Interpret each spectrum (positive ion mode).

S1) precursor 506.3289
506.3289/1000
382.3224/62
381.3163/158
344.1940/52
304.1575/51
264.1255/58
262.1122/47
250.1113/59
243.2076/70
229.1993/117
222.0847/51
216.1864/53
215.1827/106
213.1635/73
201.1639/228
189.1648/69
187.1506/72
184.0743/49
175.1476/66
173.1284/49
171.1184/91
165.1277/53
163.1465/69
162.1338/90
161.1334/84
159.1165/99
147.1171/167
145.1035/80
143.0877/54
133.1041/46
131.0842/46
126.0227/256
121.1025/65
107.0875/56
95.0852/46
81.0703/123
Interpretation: Low-mass fragments fit 171.1184 C13H15+, 161.1334 C12H17+, 147.1171 C11H15+, 121.1025 C9H13+, 81.0703 C6H9+. No formula scored well. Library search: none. Observed at 7.2 min.

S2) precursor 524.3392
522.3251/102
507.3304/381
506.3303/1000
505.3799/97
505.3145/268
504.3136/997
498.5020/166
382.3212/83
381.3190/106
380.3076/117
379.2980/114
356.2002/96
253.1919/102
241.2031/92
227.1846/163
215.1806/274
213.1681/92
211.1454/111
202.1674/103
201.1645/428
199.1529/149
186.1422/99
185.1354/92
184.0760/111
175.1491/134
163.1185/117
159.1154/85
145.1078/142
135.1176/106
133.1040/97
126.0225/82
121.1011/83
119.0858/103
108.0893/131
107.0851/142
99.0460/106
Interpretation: Ion formula probably C29H50NO5S+. Observed at 7.1 min.

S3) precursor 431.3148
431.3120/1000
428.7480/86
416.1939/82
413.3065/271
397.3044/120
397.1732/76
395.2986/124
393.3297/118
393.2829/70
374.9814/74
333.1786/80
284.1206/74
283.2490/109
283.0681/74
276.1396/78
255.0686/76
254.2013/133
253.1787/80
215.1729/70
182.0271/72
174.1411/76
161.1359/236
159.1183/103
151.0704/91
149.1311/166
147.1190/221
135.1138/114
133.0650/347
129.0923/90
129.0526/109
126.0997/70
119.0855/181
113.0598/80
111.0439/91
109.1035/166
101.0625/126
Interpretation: Losses from the precursor: H2O to 413.3065. Low-mass fragments fit 159.1183 C12H15+, 135.1138 C5H15N2O2+, 129.0923 C7H13O2+, 119.0855 C9H11+. No formula scored well. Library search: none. Observed at 7.2 min.

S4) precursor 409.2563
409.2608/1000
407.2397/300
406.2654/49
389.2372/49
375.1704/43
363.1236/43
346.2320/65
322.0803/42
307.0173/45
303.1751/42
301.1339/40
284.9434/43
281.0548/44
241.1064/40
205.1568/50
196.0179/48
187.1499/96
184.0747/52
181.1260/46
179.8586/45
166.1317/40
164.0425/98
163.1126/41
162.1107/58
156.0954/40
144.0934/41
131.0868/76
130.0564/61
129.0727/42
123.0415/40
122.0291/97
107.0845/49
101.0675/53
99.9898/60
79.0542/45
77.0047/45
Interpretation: Low-mass fragments fit 131.0868 C10H11+, 79.0542 C6H7+. No formula scored well. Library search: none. Observed at 7.3 min.

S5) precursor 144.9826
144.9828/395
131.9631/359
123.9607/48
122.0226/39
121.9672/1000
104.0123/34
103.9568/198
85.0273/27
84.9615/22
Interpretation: Reads as iron adduct ion (FeC3H7NO2+). This scan alone may not settle the call. Observed at 7.3 min.

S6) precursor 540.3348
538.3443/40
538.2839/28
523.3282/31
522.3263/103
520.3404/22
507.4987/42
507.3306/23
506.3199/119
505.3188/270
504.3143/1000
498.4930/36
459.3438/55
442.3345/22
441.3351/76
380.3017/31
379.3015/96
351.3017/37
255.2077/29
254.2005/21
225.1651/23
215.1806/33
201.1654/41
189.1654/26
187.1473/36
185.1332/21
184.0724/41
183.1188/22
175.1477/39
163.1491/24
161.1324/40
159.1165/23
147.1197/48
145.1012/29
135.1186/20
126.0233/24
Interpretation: Ion formula probably C29H50NO6S+. This scan alone may not settle the call. Observed at 7.1 min.

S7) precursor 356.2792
356.2805/1000 "C20H38NO4+ precursor"
331.3009/12
323.2324/14
298.2159/42
297.2051/68
295.9084/14
279.0570/13
262.1425/23
258.1057/12
245.2187/13
202.0723/12
201.1580/15
201.1078/14
187.1541/20
187.0794/14
174.1012/23
153.1646/17 "C11H21+"
151.1099/16
151.0313/18
144.1031/33 "C7H14NO2+"
135.1171/25 "C10H15+"
122.1060/12
121.1007/15
119.0879/11
111.1188/48
109.1014/33 "C8H13+"
107.0868/13 "C8H11+"
105.0326/14
99.0427/12
97.1007/18
95.0907/15
86.0294/12
85.0295/191 "C4H5O2+"
83.0859/88 "C6H11+"
81.0730/16
75.0245/13
Interpretation: A weak lead: CAR 13:1, C20H37NO4, [M+H]+. Observed at 7.2 min.

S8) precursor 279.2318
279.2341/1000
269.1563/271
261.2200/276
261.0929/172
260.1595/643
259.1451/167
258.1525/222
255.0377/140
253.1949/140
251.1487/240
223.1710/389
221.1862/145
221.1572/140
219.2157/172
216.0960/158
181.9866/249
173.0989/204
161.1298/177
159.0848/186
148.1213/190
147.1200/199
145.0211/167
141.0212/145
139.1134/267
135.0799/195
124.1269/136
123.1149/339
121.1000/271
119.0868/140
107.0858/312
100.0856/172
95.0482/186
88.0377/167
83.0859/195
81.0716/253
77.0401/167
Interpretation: Composition C18H31O2+; not identified further. Much of the strong signal is not assigned to this ion. Observed at 7.0 min.

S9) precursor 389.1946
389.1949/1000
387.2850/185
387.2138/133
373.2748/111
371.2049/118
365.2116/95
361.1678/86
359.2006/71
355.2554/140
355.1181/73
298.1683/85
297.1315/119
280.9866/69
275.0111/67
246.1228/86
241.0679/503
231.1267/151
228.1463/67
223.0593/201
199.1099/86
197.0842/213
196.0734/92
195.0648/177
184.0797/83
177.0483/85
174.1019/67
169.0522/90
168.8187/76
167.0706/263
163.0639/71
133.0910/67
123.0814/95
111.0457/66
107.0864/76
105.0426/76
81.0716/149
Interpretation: Low-mass fragments fit 123.0814 C8H11O+, 111.0457 C6H7O2+, 107.0864 C8H11+. No formula scored well. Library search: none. Observed at 6.9 min.

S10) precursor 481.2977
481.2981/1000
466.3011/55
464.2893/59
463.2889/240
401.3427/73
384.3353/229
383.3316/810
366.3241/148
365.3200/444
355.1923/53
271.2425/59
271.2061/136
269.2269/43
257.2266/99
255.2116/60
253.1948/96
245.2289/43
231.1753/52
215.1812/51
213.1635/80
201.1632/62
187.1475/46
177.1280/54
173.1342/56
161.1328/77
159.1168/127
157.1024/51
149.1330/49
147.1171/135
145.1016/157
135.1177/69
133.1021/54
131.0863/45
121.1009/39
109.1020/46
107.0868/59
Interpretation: Losses from the precursor: H2O to 463.2889. Low-mass fragments fit 173.1342 C13H17+, 161.1328 C12H17+, 157.1024 C12H13+, 149.1330 C11H17+, 147.1171 C11H15+, 145.1016 C11H13+, 135.1177 C10H15+, 133.1021 C10H13+, 131.0863 C10H11+, 109.1020 C8H13+, 107.0868 C8H11+. No formula scored well. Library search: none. Observed at 7.1 min.

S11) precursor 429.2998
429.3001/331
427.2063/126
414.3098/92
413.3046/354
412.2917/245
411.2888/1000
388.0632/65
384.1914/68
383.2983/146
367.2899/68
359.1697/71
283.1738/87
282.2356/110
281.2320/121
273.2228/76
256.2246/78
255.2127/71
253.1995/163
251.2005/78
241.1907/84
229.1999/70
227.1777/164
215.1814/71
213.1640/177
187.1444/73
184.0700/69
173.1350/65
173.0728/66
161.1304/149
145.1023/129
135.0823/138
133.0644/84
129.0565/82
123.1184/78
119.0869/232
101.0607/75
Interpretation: Composition C27H41O4+; not identified further. Observed at 7.1 min.

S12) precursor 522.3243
507.3120/85
506.3301/361
505.3144/150
504.3161/1000 "C29H46NO4S+"
498.2264/74
476.0789/66
465.2957/95
465.2568/111 "C25H39NO5S+•"
433.2765/72
422.2264/70
380.2900/104
379.2982/227
351.3096/80 "C23H43S+"
340.1533/97
305.1455/69
283.2408/93
255.2124/68 "C19H27+"
254.1993/139
215.1824/99
205.1243/65 "C13H17O2+"
202.1727/69
201.1672/296
197.1364/115 "C12H21S+"
187.1469/85
185.1308/68
173.1329/153 "C13H17+"
161.1334/122 "C12H17+"
160.1203/74
147.1177/69 "C11H15+"
145.1020/66 "C11H13+"
126.0229/91 "C2H8NO3S+"
119.0845/92
107.0858/100 "C8H11+"
105.0694/110
97.1033/73
76.0257/65
Interpretation: Ion formula probably C29H48NO5S+. Another ion of the same compound would help confirm this. Observed at 7.1 min.

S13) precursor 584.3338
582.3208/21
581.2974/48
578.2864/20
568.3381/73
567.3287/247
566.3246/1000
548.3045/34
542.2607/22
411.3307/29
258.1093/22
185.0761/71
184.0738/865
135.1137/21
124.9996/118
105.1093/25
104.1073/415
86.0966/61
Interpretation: Ion formula probably C30H51NO8P+. This scan alone may not settle the call. Observed at 7.1 min.

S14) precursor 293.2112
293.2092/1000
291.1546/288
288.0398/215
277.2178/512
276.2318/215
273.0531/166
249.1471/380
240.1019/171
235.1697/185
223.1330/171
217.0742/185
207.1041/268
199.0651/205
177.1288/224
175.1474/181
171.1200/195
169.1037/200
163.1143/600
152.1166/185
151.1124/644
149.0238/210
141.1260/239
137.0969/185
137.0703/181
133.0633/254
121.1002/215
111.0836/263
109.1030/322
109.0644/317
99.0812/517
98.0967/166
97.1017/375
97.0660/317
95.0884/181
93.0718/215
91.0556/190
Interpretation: Low-mass fragments fit 99.0812 C6H11O+, 98.0967 C6H12N+, 97.1017 C7H13+, 97.0660 C6H9O+, 91.0556 C7H7+. No formula scored well. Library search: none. Observed at 7.2 min.

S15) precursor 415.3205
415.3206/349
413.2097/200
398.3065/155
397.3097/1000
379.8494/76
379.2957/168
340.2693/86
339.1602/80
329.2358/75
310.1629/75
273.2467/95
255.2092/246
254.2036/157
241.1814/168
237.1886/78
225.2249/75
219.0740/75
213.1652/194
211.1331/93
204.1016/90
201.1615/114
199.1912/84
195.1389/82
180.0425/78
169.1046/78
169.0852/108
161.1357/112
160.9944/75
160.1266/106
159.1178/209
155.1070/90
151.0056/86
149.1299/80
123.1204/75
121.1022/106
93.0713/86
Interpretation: C27H43O3+; most likely C27H42O3 as [M+H]+. No structure assigned. Observed at 7.0 min.

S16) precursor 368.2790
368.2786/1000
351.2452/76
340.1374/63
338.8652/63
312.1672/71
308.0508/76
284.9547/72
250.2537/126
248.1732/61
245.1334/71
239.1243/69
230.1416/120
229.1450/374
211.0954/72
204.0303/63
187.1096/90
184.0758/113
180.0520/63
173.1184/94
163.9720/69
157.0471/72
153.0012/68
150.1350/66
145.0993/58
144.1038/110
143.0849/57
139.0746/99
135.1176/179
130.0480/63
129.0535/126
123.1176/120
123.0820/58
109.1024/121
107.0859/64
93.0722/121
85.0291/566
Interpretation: Low-mass fragments fit 135.1176 C10H15+, 123.1176 C9H15+, 123.0820 C8H11O+, 109.1024 C8H13+, 107.0859 C8H11+, 85.0291 C4H5O2+. Formula candidates: C21H38NO4+ (score 0.39, explains 44%). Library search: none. Observed at 7.2 min.

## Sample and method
Organism: Mus musculus
Acquired on: maXis 4G
Preparation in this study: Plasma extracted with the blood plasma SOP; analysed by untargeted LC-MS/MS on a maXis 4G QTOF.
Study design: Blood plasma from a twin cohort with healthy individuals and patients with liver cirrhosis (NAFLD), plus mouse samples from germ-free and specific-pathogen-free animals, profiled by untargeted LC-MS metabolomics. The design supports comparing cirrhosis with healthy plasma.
Group: germ-free mouse
Title: Nobel twin study blood plasma
Keywords: blood, serum, twins, NAFLD, Cirrhosis
